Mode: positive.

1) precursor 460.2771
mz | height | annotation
59.0497 | 2413 | C3H7O+
73.0651 | 195 | 
81.0703 | 225 | 
87.0443 | 3589 | C4H7O2+
89.0599 | 5913 | C4H9O2+ (piece *CCOCCO)
102.0915 | 1335 | 
103.0391 | 201 | 
103.0756 | 504 | C5H11O2+
113.0598 | 226 | 
117.0548 | 10000 | C5H9O3+
118.0580 | 291 | 
123.1170 | 565 | C9H15+
131.0706 | 951 | C6H11O3+
133.0862 | 3950 | C6H13O3+ (piece *CCOCCOCCO)
161.0810 | 1053 | C7H13O4+
175.0969 | 740 | C8H15O4+
177.1125 | 1144 | C8H17O4+ (piece *CCOCCOCCOCCO)
219.1235 | 197 | 
221.1390 | 207 | 
246.1339 | 737 | C11H20NO5+
249.1350 | 169 | 
260.1495 | 529 | 
443.2477 | 481 | C19H39O11+ (loss of NH3)
447.3483 | 213 | 
-> [M+NH4]+ of C19H38O11, probably COC(=O)COCCOCCOCCOCCOCCOCCOCCOCCO. Retention 2.1 min.
Structure candidates for C19H38O11 [M+NH4]+, most likely first: 0.72 COC(=O)COCCOCCOCCOCCOCCOCCOCCOCCO; 0.05 O=C(O)CCOCCOCCOCCOCCOCCOCCOCCOCCO; 0.23 other

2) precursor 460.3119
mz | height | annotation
59.0497 | 1039 | C3H7O+
62.0606 | 533 | 
81.0701 | 522 | C6H9+
84.0812 | 512 | 
87.0443 | 801 | C4H7O2+
89.0599 | 8096 | C4H9O2+
101.0600 | 116 | 
102.0915 | 10000 | 
103.0753 | 523 | C5H11O2+
103.0949 | 362 | 
107.0704 | 217 | 
123.1171 | 1526 | C9H15+
128.1069 | 383 | 
131.0703 | 332 | 
133.0862 | 4971 | C6H13O3+
145.0497 | 284 | 
147.1019 | 793 | C7H15O3+
159.0654 | 406 | C7H11O4+
177.1124 | 1361 | C8H17O4+
184.1700 | 300 | 
191.1283 | 542 | C9H19O4+
235.1535 | 229 | 
443.2850 | 347 | 
447.3475 | 191 | 
-> Ion formula probably C20H46NO10+. Class: Organooxygen compounds. Retention 2.2 min.

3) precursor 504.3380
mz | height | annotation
59.0497 | 937 | C3H7O+
73.0652 | 105 | 
81.0701 | 208 | 
87.0443 | 1302 | C4H7O2+
89.0599 | 10000 | C4H9O2+
90.0633 | 208 | 
101.0599 | 294 | 
102.0915 | 1984 | 
103.0756 | 645 | C5H11O2+
107.0705 | 214 | 
117.0549 | 101 | 
123.1170 | 290 | 
131.0708 | 434 | C6H11O3+
133.0862 | 6470 | C6H13O3+
134.0892 | 126 | 
147.1020 | 758 | C7H15O3+
175.0969 | 261 | 
177.1125 | 1588 | C8H17O4+
191.1279 | 418 | C9H19O4+
221.1389 | 222 | 
235.1532 | 231 | 
239.1488 | 108 | 
283.1752 | 106 | 
447.3459 | 330 | 
487.3111 | 322 | 
-> Tentatively CCOCCOCCOCCOCCOCCOCCOCCOCCOCCOCCO (C22H46O11, [M+NH4]+). Retention 2.2 min.
Structure candidates for C22H46O11 [M+NH4]+, most likely first: 0.61 CCOCCOCCOCCOCCOCCOCCOCCOCCOCCOCCO; 0.03 OCCOCCOCCOCCOCCCCOCCOCCOCCOCCOCCO; 0.36 other

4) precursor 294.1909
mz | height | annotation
56.9656 | 492 | 
59.0497 | 1765 | C3H7O+
74.0967 | 630 | 
81.0699 | 512 | C6H9+
83.0859 | 440 | C6H11+
84.9603 | 466 | 
87.0441 | 477 | C4H7O2+
89.0601 | 502 | C4H9O2+
99.0809 | 435 | C6H11O+
101.0595 | 941 | C5H9O2+
103.0394 | 437 | C4H7O3+
111.0443 | 4382 | C6H7O2+
115.0757 | 2307 | C6H11O2+
117.0544 | 462 | C5H9O3+
129.0548 | 638 | C6H9O3+
143.0705 | 4531 | C7H11O3+
155.0703 | 1698 | C8H11O3+
161.0811 | 4763 | C7H13O4+
173.0813 | 2998 | 
187.0967 | 4072 | 
190.9326 | 429 | 
217.1077 | 10000 | C10H17O5+ (loss of C3H11NO)
225.0610 | 440 | 
231.0543 | 4846 | 
249.0650 | 9360 | 
249.1340 | 3120 | C11H21O6+ (loss of C2H7N)
276.1948 | 1077 | 
294.1881 | 532 | C13H28NO6+ precursor
-> C13H28NO6+; most likely C13H24O6 as [M+NH4]+. No structure assigned. This scan alone may not settle the call. Retention 2.2 min.

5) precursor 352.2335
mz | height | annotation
51.0243 | 340 | 
53.9934 | 372 | 
59.0498 | 829 | C3H7O+
69.0705 | 446 | C5H9+
71.0493 | 512 | C4H7O+
73.0651 | 376 | 
87.0442 | 1748 | C4H7O2+
89.0599 | 10000 | C4H9O2+
90.9764 | 391 | 
95.0858 | 1009 | C7H11+
97.0650 | 2220 | C6H9O+
99.0444 | 934 | C5H7O2+
101.0598 | 958 | C5H9O2+
113.0600 | 1027 | C6H9O2+
123.0808 | 1100 | C8H11O+
123.1166 | 542 | C9H15+
131.0704 | 1908 | C6H11O3+
133.0860 | 3259 | C6H13O3+
135.1163 | 497 | C10H15+
166.0909 | 565 | 
176.9795 | 575 | 
177.1122 | 1008 | C8H17O4+
190.1166 | 423 | 
350.3532 | 520 | 
-> C16H34NO7+; most likely C16H30O7 as [M+NH4]+. No structure assigned. Retention 2.2 min.

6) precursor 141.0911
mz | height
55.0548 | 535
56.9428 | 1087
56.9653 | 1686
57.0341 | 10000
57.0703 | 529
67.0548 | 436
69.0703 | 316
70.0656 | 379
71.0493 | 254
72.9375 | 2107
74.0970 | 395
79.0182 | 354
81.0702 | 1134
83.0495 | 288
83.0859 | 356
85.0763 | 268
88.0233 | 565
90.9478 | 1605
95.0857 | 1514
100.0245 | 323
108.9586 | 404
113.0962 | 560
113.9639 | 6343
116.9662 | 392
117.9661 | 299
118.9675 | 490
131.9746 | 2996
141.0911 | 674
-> Ion formula C8H13O2+; adduct and structure open. Some main peaks are unassigned, so the spectrum may be mixed. Retention 2.2 min.

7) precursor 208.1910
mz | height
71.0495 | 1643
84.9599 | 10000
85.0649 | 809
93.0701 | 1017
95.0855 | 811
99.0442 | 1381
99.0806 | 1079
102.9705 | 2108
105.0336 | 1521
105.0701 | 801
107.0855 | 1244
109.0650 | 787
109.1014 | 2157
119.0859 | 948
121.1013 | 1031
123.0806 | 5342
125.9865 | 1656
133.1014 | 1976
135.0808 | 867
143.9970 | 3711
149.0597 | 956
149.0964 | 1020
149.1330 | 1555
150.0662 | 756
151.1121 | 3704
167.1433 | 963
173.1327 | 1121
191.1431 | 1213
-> Ion formula probably C10H26NO3+. This spectrum alone may not be enough to confirm it. Some main peaks are unassigned, so the spectrum may be mixed. Retention 2.2 min.

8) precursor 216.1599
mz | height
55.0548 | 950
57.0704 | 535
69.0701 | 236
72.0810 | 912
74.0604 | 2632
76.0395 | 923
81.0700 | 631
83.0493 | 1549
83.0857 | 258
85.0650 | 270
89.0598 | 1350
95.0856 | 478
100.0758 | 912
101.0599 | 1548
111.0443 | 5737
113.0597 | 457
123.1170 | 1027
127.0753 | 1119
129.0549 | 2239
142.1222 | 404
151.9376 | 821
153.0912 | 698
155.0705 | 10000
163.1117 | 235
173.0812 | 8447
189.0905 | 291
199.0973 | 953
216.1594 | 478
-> C11H22NO3+; most likely C11H21NO3 as [M+H]+. No structure assigned. Some main peaks are unassigned, so the spectrum may be mixed. Retention 2.2 min.

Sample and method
Source given for the study: environmental samples
Acquired on: Q Exactive
Preparation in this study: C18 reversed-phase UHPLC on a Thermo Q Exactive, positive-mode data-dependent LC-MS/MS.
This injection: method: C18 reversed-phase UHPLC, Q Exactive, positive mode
Title: EMP 500 Metabolomics
